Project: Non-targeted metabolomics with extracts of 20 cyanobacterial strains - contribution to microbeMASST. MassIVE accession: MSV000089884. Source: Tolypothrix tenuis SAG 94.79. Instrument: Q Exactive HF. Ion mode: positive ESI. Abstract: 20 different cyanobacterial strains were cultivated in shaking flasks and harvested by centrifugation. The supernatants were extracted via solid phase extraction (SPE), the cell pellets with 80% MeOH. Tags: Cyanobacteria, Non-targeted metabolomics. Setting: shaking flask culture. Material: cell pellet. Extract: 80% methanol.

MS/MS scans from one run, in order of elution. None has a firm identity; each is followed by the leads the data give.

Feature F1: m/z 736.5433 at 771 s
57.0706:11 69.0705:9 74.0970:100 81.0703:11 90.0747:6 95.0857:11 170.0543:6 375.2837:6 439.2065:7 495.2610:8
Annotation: By mass alone: 95.0857 C7H11+, 81.0703 C6H9+, 74.0970 C4H12N+, 69.0705 C5H9+. Formula: undetermined. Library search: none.

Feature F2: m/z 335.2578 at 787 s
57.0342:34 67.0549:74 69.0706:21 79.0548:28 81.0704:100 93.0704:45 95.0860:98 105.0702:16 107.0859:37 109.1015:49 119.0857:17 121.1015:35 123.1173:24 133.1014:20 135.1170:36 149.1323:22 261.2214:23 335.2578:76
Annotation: Tentatively the lipid MG 18:3 (C21H36O4, [M+H-H2O]+). Confidence 0.68.
Fragment ions: m/z 57.0342 C3H5O+ | m/z 67.0549 C5H7+ | m/z 69.0706 C5H9+ | m/z 79.0548 C6H7+ | m/z 81.0704 C6H9+ | m/z 93.0704 C7H9+ | m/z 95.0860 C7H11+ | m/z 105.0702 C8H9+ | m/z 107.0859 C8H11+ | m/z 109.1015 C8H13+ | m/z 119.0857 C9H11+ | m/z 121.1015 C9H13+ | m/z 123.1173 C9H15+ | m/z 133.1014 C10H13+ | m/z 135.1170 C10H15+ | m/z 149.1323 C11H17+ | m/z 261.2214 C18H29O+ loss of C3H6O2 | m/z 335.2578 C21H35O3+ precursor

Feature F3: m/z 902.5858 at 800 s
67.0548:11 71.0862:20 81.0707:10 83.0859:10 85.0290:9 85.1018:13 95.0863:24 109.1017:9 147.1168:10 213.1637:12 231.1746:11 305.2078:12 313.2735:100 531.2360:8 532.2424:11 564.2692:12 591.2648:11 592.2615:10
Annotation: Likely formula C56H76N4O6 ([M+H]+, ion C56H77N4O6+). Likely class: Tetrapyrroles and derivatives. What was isolated is the M+1 isotope of that ion. Confidence 0.81.

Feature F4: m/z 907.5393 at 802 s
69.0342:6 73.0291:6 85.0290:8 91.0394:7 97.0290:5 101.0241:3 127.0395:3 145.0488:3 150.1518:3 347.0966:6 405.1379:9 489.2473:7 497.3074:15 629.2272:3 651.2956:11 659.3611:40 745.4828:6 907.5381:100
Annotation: By mass alone: 127.0395 C6H7O3+, 101.0241 C4H5O3+, 97.0290 C5H5O2+, 91.0394 C3H7O3+, 85.0290 C4H5O2+, 69.0342 C4H5O+. Formula: undetermined. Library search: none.

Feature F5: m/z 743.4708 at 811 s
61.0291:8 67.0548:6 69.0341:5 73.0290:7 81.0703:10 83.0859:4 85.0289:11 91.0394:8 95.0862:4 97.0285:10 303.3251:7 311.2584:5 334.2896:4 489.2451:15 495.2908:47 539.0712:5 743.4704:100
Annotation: By mass alone: 97.0285 C5H5O2+, 95.0862 C7H11+, 91.0394 C3H7O3+, 85.0289 C4H5O2+, 83.0859 C6H11+, 81.0703 C6H9+, 73.0290 C3H5O2+, 69.0341 C4H5O+, 67.0548 C5H7+. Formula: undetermined. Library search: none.

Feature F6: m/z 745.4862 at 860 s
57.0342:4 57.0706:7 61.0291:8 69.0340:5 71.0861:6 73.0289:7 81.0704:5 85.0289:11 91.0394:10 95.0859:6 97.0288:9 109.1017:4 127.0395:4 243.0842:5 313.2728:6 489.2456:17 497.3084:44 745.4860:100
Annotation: By mass alone: 127.0395 C6H7O3+, 109.1017 C8H13+, 97.0288 C5H5O2+, 95.0859 C7H11+, 91.0394 C3H7O3+, 85.0289 C4H5O2+, 81.0704 C6H9+, 73.0289 C3H5O2+, 71.0861 C5H11+, 69.0340 C4H5O+. Formula: undetermined. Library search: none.

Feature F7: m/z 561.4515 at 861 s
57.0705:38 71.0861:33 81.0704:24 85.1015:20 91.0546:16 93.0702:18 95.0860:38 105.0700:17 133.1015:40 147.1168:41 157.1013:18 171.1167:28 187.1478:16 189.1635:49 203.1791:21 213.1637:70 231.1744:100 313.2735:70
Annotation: Likely formula C35H60O5 ([M+H]+, ion C35H61O5+). Likely class: Glycerolipids. Confidence 0.85.
Fragment ions: m/z 57.0705 C4H9+ | m/z 71.0861 C5H11+ | m/z 81.0704 C6H9+ | m/z 85.1015 C6H13+ | m/z 91.0546 C7H7+ | m/z 93.0702 C7H9+ | m/z 95.0860 C7H11+ | m/z 105.0700 C8H9+ | m/z 133.1015 C10H13+ | m/z 147.1168 C11H15+ | m/z 157.1013 C12H13+ | m/z 171.1167 C13H15+ | m/z 187.1478 C14H19+ | m/z 189.1635 C14H21+ | m/z 203.1791 C15H23+ | m/z 213.1637 C16H21+ | m/z 231.1744 C16H23O+

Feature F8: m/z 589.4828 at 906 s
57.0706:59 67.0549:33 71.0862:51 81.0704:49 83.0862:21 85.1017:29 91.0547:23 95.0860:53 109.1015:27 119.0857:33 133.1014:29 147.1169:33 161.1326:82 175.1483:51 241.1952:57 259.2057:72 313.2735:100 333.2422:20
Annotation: Composition C37H65O5+; not identified further. Likely class: Glycerolipids. Confidence 0.99.
Fragment ions: m/z 57.0706 C4H9+ | m/z 67.0549 C5H7+ | m/z 71.0862 C5H11+ | m/z 81.0704 C6H9+ | m/z 83.0862 C6H11+ | m/z 85.1017 C6H13+ | m/z 91.0547 C7H7+ | m/z 95.0860 C7H11+ | m/z 109.1015 C8H13+ | m/z 119.0857 C9H11+ | m/z 133.1014 C10H13+ | m/z 147.1169 C11H15+ | m/z 161.1326 C12H17+ | m/z 175.1483 C13H19+ | m/z 241.1952 C18H25+ | m/z 259.2057 C18H27O+

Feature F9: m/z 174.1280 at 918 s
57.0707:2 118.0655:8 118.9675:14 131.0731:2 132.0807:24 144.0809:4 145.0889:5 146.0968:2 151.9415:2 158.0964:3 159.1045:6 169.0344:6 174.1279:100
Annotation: [M+H]+ of C12H15N, probably 2,2,4-Trimethyl-1,2-dihydroquinoline, CC1=CC(C)(C)Nc2ccccc21. Likely class: Quinolines and derivatives. Confidence 0.87.
Candidates for C12H15N [M+H]+, with the chance of each: 0.87 2,2,4-Trimethyl-1,2-dihydroquinoline, CC1=CC(C)(C)Nc2ccccc21 | 0.13 none of these
Fragment ions: m/z 57.0707 C4H9+ | m/z 118.0655 C8H8N+ loss of C4H8 | m/z 132.0807 C9H10N+ loss of C3H6 | m/z 144.0809 C10H10N+ loss of C2H6 | m/z 145.0889 C10H11N+• | m/z 146.0968 C10H12N+ loss of C2H4 | m/z 158.0964 C11H12N+ loss of CH4 | m/z 159.1045 C11H13N+• | m/z 174.1279 C12H16N+ precursor

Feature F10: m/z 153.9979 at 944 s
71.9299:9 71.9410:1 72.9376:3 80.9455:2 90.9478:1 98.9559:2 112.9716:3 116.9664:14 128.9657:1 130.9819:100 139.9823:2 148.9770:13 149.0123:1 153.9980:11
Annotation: Reads as inorganic or metal-containing ion. Confidence 0.80.

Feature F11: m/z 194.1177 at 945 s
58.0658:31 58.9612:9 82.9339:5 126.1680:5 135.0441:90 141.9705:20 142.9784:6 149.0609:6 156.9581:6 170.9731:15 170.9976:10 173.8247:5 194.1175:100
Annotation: Tentatively (4-carboxyphenyl)methyl-trimethylazanium, C[N+](C)(C)Cc1ccc(C(=O)O)cc1 (C11H16NO2, [M]+). This scan alone may not settle the call. Confidence 0.53.
Candidates for C11H16NO2 [M]+, with the chance of each: 0.53 (4-carboxyphenyl)methyl-trimethylazanium, C[N+](C)(C)Cc1ccc(C(=O)O)cc1 | 0.06 (3-carboxyphenyl)methyl-trimethylazanium, C[N+](C)(C)Cc1cccc(C(=O)O)c1 | 0.41 none of these
Fragment ions: m/z 58.0658 C3H8N+ | m/z 135.0441 C8H7O2+ loss of C3H9N | m/z 149.0609 C9H9O2+ loss of C2H7N | m/z 194.1175 C11H16NO2+ precursor

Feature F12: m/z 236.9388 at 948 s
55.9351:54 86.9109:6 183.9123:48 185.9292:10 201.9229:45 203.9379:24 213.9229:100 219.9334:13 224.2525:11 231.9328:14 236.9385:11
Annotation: Reads as inorganic or metal-containing ion. Confidence 0.80.

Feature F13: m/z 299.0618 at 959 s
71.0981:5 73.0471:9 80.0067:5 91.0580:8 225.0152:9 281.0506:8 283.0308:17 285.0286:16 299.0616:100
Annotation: Reads as metal adduct ion. Confidence 0.52.

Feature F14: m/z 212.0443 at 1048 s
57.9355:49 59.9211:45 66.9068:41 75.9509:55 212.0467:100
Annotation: Reads as inorganic or metal-containing ion. Confidence 0.65.
